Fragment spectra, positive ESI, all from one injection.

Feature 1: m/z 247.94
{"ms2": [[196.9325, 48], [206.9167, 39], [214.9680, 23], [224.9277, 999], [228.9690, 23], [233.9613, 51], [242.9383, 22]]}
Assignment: Reads as inorganic or metal-containing ion. Eluted at 31 s.

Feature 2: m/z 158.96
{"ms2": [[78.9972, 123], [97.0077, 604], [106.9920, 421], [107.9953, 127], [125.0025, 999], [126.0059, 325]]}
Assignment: Reads as inorganic or metal-containing ion. A better scan would help confirm this. Eluted at 31 s.

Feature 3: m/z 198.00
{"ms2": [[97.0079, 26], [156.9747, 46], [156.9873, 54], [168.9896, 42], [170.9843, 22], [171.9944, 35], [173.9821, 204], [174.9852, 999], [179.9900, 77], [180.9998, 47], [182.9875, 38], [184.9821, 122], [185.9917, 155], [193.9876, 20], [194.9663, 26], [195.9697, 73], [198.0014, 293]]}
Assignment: Reads as inorganic or metal-containing ion. Eluted at 32 s.

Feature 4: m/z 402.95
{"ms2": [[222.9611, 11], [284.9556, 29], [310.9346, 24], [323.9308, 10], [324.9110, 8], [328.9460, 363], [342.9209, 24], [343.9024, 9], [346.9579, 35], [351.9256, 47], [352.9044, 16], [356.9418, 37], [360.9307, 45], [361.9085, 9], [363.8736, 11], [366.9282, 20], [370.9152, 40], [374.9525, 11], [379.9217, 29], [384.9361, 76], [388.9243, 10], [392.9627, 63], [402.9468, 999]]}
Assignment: Reads as inorganic or metal-containing ion. Eluted at 33 s.

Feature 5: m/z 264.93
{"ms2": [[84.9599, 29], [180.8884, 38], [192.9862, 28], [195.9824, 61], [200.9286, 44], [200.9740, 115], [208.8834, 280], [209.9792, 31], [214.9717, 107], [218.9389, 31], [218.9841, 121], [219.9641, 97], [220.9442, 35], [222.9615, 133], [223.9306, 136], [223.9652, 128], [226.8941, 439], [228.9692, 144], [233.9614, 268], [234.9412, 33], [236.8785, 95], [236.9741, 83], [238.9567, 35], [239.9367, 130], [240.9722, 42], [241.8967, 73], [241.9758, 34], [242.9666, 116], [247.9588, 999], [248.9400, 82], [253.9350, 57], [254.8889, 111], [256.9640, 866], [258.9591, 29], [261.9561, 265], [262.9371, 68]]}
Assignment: Reads as inorganic or metal-containing ion. Eluted at 34 s.

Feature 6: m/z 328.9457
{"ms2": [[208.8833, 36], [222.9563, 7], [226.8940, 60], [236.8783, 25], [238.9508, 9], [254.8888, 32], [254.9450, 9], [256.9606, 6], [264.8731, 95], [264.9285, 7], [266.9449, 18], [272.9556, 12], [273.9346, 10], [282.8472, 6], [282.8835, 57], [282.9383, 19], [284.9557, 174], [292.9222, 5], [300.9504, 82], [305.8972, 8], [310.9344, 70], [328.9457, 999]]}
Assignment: No confident formula. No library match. Eluted at 34 s.

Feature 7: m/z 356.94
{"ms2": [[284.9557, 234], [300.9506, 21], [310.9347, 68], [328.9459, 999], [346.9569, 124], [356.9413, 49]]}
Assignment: Reads as inorganic or metal-containing ion. Eluted at 34 s.

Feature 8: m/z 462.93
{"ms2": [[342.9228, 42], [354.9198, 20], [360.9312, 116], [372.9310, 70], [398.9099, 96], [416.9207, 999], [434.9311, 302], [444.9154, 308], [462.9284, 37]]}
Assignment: Reads as inorganic or metal-containing ion. Eluted at 35 s.

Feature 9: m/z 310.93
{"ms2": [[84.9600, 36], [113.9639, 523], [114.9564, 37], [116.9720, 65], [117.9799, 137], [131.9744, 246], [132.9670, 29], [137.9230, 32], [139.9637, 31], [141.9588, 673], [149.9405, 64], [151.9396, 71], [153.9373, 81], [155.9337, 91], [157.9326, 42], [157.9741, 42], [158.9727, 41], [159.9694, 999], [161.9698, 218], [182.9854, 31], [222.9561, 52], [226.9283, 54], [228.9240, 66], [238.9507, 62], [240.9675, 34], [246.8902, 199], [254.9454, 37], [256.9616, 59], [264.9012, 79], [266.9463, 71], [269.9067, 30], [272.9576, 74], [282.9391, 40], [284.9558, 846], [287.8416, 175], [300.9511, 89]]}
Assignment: Reads as inorganic or metal-containing ion. Eluted at 35 s.

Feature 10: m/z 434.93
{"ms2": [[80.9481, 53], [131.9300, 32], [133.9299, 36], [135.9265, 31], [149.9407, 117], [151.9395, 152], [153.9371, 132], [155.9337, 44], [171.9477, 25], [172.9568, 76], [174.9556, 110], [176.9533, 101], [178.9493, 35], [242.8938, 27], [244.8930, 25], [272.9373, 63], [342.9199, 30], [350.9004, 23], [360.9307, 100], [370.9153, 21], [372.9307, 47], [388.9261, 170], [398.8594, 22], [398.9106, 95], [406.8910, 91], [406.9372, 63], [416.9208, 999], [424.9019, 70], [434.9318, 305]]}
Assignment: Reads as inorganic or metal-containing ion. Eluted at 35 s.

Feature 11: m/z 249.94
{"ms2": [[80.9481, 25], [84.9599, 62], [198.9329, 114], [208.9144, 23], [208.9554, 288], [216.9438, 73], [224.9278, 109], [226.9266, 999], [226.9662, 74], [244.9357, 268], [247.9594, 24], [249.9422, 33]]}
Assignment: Reads as inorganic or metal-containing ion. Eluted at 35 s.

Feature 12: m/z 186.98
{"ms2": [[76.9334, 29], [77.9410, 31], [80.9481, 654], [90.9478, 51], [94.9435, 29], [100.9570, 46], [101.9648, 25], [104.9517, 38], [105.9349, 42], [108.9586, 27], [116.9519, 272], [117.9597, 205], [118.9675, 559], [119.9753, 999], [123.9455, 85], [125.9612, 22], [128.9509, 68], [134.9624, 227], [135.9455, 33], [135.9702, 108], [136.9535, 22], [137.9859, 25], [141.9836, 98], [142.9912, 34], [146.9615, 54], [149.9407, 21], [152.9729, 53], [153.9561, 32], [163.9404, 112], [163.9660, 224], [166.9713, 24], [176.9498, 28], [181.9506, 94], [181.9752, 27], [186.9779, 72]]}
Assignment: Reads as inorganic or metal-containing ion. Eluted at 36 s.

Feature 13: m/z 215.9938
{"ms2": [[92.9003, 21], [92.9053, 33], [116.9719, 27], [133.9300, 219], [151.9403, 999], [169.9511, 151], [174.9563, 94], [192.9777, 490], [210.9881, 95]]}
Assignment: Reads as inorganic or metal-containing ion. Eluted at 36 s.

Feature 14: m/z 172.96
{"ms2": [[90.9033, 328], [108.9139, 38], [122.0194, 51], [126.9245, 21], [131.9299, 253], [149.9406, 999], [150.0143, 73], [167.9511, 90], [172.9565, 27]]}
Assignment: Reads as inorganic or metal-containing ion. Eluted at 37 s.

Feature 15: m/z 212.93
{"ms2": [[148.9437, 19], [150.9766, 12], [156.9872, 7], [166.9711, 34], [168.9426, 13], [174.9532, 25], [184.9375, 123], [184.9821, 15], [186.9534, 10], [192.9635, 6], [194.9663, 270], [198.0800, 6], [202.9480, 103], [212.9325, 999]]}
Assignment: Reads as inorganic or metal-containing ion. Eluted at 38 s.

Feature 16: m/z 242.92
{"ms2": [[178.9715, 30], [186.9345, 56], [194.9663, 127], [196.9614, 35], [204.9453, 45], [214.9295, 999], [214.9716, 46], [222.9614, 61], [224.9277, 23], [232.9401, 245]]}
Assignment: Reads as inorganic or metal-containing ion. Eluted at 38 s.

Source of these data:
Organism listed for the study: Pseudonitzschia
Instrument: Q-Exactive
Preparation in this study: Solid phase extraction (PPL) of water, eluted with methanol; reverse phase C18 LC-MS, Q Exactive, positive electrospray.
Sample: material: coastal seawater dissolved organic matter; setting: coastal seawater site; extract: unfiltered
Title: Pseudonitzschia Metabolomes
